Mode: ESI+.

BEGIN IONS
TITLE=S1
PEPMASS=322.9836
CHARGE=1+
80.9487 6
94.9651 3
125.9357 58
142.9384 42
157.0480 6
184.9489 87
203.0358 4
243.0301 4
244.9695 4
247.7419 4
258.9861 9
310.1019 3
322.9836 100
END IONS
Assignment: Likely inorganic or metal-containing ion. Estimated probability 0.65. Eluted at 0.7 min.

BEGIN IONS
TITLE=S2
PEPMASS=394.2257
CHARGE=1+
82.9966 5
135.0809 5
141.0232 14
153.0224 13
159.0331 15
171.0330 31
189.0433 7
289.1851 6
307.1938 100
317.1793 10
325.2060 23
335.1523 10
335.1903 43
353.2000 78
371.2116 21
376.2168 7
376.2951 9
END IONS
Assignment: Small ions: 135.0809 C9H11O+. Eluted at 6.2 min.

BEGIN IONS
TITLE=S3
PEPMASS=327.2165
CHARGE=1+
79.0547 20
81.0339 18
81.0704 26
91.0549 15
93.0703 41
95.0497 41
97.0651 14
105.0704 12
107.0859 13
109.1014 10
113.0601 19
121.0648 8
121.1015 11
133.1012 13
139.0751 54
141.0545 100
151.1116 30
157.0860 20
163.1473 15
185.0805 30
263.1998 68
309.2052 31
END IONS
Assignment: Likely formula C18H30O5 ([M+H]+, ion C18H31O5+). Estimated probability 0.82. Eluted at 4.8 min.
Annotated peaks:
  79.0547 C6H7+
  81.0339 C5H5O+
  81.0704 C6H9+
  91.0549 C7H7+
  93.0703 C7H9+
  95.0497 C6H7O+
  97.0651 C6H9O+
  105.0704 C8H9+
  107.0859 C8H11+
  109.1014 C8H13+
  113.0601 C6H9O2+
  121.0648 C8H9O+
  121.1015 C9H13+
  133.1012 C10H13+
  139.0751 C8H11O2+
  141.0545 C7H9O3+
  151.1116 C10H15O+
  157.0860 C8H13O3+
  163.1473 C12H19+
  185.0805 C9H13O4+
  263.1998 C17H27O2+ (CH2O2 + H2O lost)
  309.2052 C18H29O4+ (H2O lost)

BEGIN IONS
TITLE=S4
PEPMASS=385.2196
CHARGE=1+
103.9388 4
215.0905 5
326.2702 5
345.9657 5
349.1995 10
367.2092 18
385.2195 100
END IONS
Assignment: Best ion formula, uncertain: C18H34NaO7+. Estimated probability 0.75. Eluted at 3.5 min.
Annotated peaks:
  367.2092 C18H32NaO6+ (H2O lost)
  385.2195 C18H34NaO7+ (precursor)
Ranked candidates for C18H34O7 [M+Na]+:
  0.17 6-dodecyl-3,4,5,6-tetrahydroxyoxane-2-carboxylic acid, CCCCCCCCCCCCC1(O)OC(C(=O)O)C(O)C(O)C1O
  0.83 not listed

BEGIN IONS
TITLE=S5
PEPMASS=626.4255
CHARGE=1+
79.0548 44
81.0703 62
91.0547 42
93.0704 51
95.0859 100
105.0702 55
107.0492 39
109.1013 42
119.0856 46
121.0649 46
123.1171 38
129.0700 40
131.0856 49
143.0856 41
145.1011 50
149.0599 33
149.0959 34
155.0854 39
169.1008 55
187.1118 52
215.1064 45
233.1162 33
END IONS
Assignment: Formula candidates: C34H60NO9+ 0.77. If C34H60NO9+: fragments: 215.1064 C14H15O2+, 187.1118 C13H15O+, 169.1008 C13H13+, 155.0854 C12H11+, 149.0959 C10H13O+, 149.0599 C9H9O2+, 145.1011 C11H13+, 143.0856 C11H11+, 131.0856 C10H11+, 129.0700 C10H9+, 123.1171 C9H15+, 121.0649 C8H9O+, 119.0856 C9H11+, 109.1013 C8H13+, 107.0492 C7H7O+, 105.0702 C8H9+, 95.0859 C7H11+, 93.0704 C7H9+, 91.0547 C7H7+, 81.0703 C6H9+, 79.0548 C6H7+. Eluted at 5.7 min.

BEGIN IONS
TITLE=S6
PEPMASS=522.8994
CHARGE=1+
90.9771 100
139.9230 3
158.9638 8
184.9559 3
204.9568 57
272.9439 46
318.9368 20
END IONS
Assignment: Likely inorganic or metal-containing ion. Estimated probability 0.80. Eluted at 0.6 min.

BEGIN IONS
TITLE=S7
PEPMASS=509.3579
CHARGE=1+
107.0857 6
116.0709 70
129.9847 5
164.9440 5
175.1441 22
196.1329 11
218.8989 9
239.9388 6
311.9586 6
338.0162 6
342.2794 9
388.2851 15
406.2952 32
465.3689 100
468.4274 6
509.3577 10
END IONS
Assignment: Neutral losses: CO2 to 465.3689. Formula candidates: C28H49N2O6+ 0.73. If C28H49N2O6+: fragment formulas: 465.3689 C27H49N2O4+, 406.2952 C24H40NO4+, 388.2851 C24H38NO3+, 342.2794 C23H36NO+, 196.1329 C11H18NO2+, 175.1441 C8H19N2O2+, 116.0709 C5H10NO2+, 107.0857 C8H11+. Eluted at 4.7 min.

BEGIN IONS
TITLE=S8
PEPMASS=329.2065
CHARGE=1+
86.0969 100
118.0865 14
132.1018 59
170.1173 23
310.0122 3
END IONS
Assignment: Likely formula C16H28N2O5 ([M+H]+, ion C16H29N2O5+). Estimated probability 0.71. Eluted at 4.6 min.
Annotated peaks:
  86.0969 C5H12N+
  118.0865 C5H12NO2+
  132.1018 C6H14NO2+
  170.1173 C9H16NO2+
Ranked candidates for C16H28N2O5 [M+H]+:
  0.35 CC(=O)CC(=O)NC(CC(C)C)C(=O)NC(CC(C)C)C(=O)O
  0.65 not listed

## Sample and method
Source: Stachytarpheta cayennensis
Instrument: Q Exactive
Preparation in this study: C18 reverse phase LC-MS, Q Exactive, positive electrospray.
Material: plant
Method: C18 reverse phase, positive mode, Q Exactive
Latitude and longitude as deposited: 21.64 N, 158.07 W
Extract: methanol-water (4:1)
Title: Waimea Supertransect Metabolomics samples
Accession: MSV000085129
